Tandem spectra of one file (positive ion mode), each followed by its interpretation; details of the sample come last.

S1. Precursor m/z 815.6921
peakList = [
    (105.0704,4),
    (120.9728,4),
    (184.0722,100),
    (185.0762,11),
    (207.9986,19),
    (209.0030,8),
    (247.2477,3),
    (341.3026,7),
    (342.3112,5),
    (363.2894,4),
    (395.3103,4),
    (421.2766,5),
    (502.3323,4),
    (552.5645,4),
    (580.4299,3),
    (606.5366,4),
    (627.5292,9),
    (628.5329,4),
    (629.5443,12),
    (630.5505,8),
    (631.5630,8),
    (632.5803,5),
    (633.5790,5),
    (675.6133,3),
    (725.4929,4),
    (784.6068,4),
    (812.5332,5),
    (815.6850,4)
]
Best ion formula, uncertain: C47H96N2O6P+. Confidence 0.64. RT 12.5 min.
Assigned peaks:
  m/z 341.3026 C21H41O3+
  m/z 207.9986 C5H7NO6P+

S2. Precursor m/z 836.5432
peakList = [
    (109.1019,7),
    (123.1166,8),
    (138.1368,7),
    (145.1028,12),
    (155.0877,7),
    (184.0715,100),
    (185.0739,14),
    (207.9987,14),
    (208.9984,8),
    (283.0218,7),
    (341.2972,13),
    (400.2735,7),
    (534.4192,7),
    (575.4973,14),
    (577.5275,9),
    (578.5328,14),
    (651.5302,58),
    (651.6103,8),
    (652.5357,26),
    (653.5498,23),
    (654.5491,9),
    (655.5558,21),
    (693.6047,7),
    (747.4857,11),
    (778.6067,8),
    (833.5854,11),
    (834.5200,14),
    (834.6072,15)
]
Likely the lipid PS 40:6 (C46H78NO10P, [M+H]+). Confidence 0.79. RT 13.0 min.
Assigned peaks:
  m/z 653.5498 C43H73O4+
  m/z 651.6103 C45H79O2+
  m/z 578.5328 C40H68NO+
  m/z 208.9984 C9H6O4P+
  m/z 207.9987 C5H7NO6P+
  m/z 123.1166 C9H15+
  m/z 109.1019 C8H13+

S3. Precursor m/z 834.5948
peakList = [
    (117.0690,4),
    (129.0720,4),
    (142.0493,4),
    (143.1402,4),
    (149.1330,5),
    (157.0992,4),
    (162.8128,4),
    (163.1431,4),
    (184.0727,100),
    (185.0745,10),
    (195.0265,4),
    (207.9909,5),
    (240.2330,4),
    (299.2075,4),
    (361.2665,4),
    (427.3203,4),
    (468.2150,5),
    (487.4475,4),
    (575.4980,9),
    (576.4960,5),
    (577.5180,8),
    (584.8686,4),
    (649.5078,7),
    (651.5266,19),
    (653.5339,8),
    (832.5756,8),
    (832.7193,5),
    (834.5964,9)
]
Likely the lipid PC 40:6 (C48H84NO8P, [M+H]+). Confidence 0.74. RT 13.4 min.
Assigned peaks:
  m/z 834.5964 C48H85NO8P+ precursor
  m/z 577.5180 C37H69O4+
  m/z 576.4960 C36H66NO4+
  m/z 468.2150 C23H35NO7P+
  m/z 149.1330 C11H17+

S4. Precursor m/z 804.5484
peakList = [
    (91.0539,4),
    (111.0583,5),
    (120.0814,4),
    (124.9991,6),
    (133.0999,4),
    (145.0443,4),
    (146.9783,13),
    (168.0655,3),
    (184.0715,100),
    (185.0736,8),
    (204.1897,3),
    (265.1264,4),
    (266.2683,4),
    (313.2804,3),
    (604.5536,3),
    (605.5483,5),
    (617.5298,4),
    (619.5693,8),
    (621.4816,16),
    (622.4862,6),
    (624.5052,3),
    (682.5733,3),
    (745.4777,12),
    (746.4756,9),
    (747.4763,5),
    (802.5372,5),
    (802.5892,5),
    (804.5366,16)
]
Likely the lipid PC 38:7 (C46H78NO8P, [M+H]+). Confidence 0.87. RT 13.1 min.
Assigned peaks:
  m/z 746.4756 C42H69NO8P+ loss of C4H10
  m/z 745.4777 C43H70O8P+ loss of C3H9N
  m/z 619.5693 C40H75O4+
  m/z 605.5483 C39H73O4+
  m/z 124.9991 C2H6O4P+

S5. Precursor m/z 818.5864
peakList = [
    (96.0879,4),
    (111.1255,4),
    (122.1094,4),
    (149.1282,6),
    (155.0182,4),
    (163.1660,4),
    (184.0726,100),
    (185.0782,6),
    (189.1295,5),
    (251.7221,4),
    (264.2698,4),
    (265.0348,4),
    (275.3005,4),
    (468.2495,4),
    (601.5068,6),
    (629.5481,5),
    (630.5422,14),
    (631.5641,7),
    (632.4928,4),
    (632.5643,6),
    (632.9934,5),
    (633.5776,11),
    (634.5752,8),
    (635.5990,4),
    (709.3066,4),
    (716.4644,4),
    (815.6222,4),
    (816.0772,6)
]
A weak lead: PC 36:2;O2, C44H84NO10P, [M+H]+. Confidence 0.64. RT 12.8 min.
Assigned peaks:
  m/z 634.5752 C40H76NO4+
  m/z 633.5776 C41H77O4+
  m/z 631.5641 C41H75O4+
  m/z 630.5422 C40H72NO4+
  m/z 629.5481 C41H73O4+
  m/z 265.0348 C12H9O7+
  m/z 264.2698 C18H34N+

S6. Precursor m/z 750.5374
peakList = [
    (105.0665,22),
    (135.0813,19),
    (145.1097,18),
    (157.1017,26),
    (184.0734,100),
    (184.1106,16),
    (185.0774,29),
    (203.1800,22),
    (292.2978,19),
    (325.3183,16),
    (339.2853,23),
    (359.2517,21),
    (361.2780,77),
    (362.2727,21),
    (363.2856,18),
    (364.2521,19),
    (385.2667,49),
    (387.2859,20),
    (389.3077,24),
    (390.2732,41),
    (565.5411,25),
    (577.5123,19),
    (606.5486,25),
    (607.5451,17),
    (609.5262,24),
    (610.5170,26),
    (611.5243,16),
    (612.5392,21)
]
Best ion formula, uncertain: C43H77NO7P+. Confidence 0.57. RT 13.4 min.
Assigned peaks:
  m/z 609.5262 C41H69O3+
  m/z 607.5451 C42H71O2+
  m/z 390.2732 C20H41NO4P+
  m/z 387.2859 C25H39O3+
  m/z 363.2856 C23H39O3+
  m/z 292.2978 C20H38N+
  m/z 203.1800 C15H23+
  m/z 157.1017 C12H13+
  m/z 135.0813 C9H11O+

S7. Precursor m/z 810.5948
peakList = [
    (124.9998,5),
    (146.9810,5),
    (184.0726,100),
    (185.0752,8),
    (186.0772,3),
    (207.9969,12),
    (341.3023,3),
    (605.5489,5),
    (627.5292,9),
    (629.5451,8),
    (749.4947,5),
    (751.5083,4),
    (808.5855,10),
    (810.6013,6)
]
Ion C46H85NO8P+, likely [M+H]+ of C46H84NO8P; structure open. Likely class: Glycerophospholipids. Confidence 0.90. RT 13.4 min.
Assigned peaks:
  m/z 810.6013 C46H85NO8P+ precursor
  m/z 605.5489 C39H73O4+
  m/z 124.9998 C2H6O4P+

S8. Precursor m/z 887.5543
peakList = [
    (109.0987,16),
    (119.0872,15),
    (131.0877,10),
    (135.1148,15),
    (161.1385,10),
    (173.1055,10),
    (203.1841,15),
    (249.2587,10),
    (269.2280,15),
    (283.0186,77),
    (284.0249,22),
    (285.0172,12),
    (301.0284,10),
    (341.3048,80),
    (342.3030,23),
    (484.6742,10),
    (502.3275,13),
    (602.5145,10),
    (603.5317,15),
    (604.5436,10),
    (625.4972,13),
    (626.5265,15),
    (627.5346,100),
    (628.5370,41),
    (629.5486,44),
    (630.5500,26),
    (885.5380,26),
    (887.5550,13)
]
Likely the lipid PI 36:1 (C45H85O13P, [M+Na]+). This scan alone may not settle the call. Confidence 0.73. RT 12.6 min.
Assigned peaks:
  m/z 887.5550 C45H85NaO13P+ precursor
  m/z 341.3048 C21H41O3+
  m/z 249.2587 C18H33+

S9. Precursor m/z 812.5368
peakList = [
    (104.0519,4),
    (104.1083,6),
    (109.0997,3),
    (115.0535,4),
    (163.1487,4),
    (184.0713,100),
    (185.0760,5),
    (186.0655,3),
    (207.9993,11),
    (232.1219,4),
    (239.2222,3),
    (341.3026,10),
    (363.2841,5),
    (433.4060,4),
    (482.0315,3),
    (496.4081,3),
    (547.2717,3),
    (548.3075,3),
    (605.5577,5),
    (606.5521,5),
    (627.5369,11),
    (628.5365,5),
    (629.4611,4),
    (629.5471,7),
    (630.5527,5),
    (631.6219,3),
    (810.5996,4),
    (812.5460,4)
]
A weak lead: PS 38:4, C44H78NO10P, [M+H]+. Confidence 0.57. RT 12.2 min.
Assigned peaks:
  m/z 629.5471 C41H73O4+
  m/z 628.5365 C37H75NO4P+
  m/z 627.5369 C41H71O4+
  m/z 341.3026 C21H41O3+
  m/z 207.9993 C5H7NO6P+
  m/z 115.0535 C9H7+

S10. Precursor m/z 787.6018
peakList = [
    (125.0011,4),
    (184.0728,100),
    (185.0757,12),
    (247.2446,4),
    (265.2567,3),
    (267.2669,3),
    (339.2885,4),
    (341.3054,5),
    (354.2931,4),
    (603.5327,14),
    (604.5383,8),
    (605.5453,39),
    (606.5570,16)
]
Best ion formula, uncertain: C44H85NO8P+. Likely class: Glycerophospholipids. What was isolated is the M+1 isotope of that ion. Confidence 0.85. RT 12.7 min.

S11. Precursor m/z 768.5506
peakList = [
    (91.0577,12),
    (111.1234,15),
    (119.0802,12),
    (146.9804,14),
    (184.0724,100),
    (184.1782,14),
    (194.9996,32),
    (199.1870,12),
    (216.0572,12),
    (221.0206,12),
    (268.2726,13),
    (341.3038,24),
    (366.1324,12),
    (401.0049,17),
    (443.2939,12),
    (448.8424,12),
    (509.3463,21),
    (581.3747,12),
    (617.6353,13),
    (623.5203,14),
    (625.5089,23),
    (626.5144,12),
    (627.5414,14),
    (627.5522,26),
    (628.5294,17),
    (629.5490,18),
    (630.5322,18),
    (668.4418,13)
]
Best ion formula, uncertain: C43H79NO8P+. Likely class: Glycerophospholipids. Confidence 0.74. RT 12.7 min.
Assigned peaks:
  m/z 629.5490 C41H73O4+
  m/z 628.5294 C40H70NO4+
  m/z 443.2939 C24H44O5P+
  m/z 341.3038 C21H41O3+
  m/z 221.0206 C7H10O6P+

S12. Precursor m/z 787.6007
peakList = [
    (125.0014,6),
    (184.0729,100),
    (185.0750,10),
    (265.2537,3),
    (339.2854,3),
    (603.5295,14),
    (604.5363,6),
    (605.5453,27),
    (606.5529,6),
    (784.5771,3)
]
Composition C44H85NO8P+; not identified further. Likely class: Glycerophospholipids. What was isolated is the M+1 isotope of that ion. Confidence 0.91. RT 13.1 min.

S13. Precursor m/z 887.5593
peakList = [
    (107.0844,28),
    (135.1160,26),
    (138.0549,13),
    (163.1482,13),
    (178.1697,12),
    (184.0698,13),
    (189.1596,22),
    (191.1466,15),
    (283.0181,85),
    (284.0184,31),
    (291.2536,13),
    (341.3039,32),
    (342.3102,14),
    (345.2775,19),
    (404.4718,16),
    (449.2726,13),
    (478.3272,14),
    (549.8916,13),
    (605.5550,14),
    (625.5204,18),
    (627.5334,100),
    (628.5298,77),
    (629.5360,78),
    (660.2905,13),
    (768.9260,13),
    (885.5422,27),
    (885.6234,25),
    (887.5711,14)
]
Likely the lipid PI 36:1 (C45H85O13P, [M+Na]+). Confidence 0.74. RT 12.1 min.
Assigned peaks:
  m/z 341.3039 C21H41O3+
  m/z 291.2536 C16H35O4+
  m/z 163.1482 C12H19+
  m/z 135.1160 C10H15+
  m/z 107.0844 C8H11+

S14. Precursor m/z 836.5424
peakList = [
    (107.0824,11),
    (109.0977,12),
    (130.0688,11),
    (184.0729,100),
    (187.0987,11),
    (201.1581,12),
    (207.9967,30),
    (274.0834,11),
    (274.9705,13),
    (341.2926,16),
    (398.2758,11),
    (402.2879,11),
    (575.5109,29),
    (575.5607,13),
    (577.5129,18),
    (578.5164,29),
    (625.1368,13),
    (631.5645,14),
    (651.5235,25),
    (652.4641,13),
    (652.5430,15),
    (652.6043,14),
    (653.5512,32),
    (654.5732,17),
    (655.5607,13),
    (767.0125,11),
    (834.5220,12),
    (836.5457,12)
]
Likely the lipid PS 40:6 (C46H78NO10P, [M+H]+). Confidence 0.74. RT 12.4 min.
Assigned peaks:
  m/z 836.5457 C46H79NO10P+ precursor
  m/z 653.5512 C43H73O4+
  m/z 652.6043 C44H78NO2+
  m/z 652.5430 C39H75NO4P+
  m/z 652.4641 C37H67NO6P+
  m/z 631.5645 C41H75O4+

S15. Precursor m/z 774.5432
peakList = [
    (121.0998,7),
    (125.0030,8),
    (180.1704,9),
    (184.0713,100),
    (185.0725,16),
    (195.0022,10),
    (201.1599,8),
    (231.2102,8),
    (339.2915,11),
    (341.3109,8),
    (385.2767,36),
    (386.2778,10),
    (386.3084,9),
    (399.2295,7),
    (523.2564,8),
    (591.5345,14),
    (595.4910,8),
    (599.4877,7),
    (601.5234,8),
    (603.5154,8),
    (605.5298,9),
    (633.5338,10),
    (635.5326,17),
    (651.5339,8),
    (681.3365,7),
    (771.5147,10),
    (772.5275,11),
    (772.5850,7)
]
Best ion formula, uncertain: C45H77NO7P+. Likely class: Glycerophospholipids. Confidence 0.57. RT 13.3 min.
Assigned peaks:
  m/z 651.5339 C43H71O4+
  m/z 633.5338 C40H74O3P+
  m/z 591.5345 C38H71O4+
  m/z 231.2102 C17H27+
  m/z 121.0998 C9H13+

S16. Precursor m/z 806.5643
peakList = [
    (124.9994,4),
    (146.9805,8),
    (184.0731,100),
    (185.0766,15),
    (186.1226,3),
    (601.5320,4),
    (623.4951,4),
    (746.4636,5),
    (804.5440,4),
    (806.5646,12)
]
Ion C46H81NO8P+, likely [M+H]+ of C46H80NO8P; structure open. Likely class: Glycerophospholipids. This scan alone may not settle the call. Confidence 0.79. RT 12.8 min.
Assigned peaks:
  m/z 806.5646 C46H81NO8P+ precursor
  m/z 124.9994 C2H6O4P+

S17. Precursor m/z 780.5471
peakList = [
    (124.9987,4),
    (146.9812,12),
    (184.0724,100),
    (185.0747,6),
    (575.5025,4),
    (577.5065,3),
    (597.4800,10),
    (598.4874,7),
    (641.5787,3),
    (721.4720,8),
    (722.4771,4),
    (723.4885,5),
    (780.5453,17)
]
Best ion formula, uncertain: C42H80NNaO8P+. Likely class: Glycerophospholipids. Confidence 0.62. RT 13.2 min.
Assigned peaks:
  m/z 780.5453 C42H80NNaO8P+ precursor
  m/z 723.4885 C39H73NaO8P+ loss of C3H7N
  m/z 721.4720 C39H71NaO8P+ loss of C3H9N
  m/z 146.9812 C2H5NaO4P+

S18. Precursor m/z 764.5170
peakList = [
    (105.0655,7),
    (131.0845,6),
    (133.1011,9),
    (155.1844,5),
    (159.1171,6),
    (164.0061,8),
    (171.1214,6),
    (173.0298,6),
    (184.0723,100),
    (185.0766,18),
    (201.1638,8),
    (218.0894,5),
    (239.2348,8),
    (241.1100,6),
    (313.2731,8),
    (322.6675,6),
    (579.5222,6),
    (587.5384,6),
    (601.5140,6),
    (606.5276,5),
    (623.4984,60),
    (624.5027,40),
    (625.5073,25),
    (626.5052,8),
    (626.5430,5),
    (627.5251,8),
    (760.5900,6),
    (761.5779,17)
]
Best ion formula, uncertain: C43H75NO8P+. Confidence 0.81. RT 13.0 min.
Assigned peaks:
  m/z 587.5384 C39H71O3+
  m/z 313.2731 C19H37O3+
  m/z 239.2348 C16H31O+
  m/z 201.1638 C15H21+
  m/z 159.1171 C12H15+
  m/z 133.1011 C10H13+
  m/z 131.0845 C10H11+

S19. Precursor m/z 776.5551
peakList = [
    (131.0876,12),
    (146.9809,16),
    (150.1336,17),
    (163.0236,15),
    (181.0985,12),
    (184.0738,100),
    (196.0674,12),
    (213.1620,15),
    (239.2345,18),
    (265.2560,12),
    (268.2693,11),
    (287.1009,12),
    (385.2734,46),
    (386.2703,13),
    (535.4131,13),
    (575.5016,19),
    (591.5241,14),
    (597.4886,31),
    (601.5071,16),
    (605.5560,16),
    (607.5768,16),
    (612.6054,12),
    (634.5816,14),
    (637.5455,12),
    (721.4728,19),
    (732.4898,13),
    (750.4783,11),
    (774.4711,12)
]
Best ion formula, uncertain: C45H79NO7P+. RT 13.5 min.
Assigned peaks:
  m/z 732.4898 C42H71NO7P+ loss of C3H8
  m/z 612.6054 C42H78NO+
  m/z 607.5768 C43H75O+
  m/z 575.5016 C37H67O4+
  m/z 386.2703 C24H36NO3+
  m/z 239.2345 C16H31O+
  m/z 213.1620 C16H21+
  m/z 181.0985 C7H18O3P+

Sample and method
Organism: Homo sapiens
Instrument: maXis
Preparation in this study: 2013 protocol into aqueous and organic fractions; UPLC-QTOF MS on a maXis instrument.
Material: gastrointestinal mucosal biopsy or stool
Method: aqueous extract, maXis
Dataset: Human dataset
Repository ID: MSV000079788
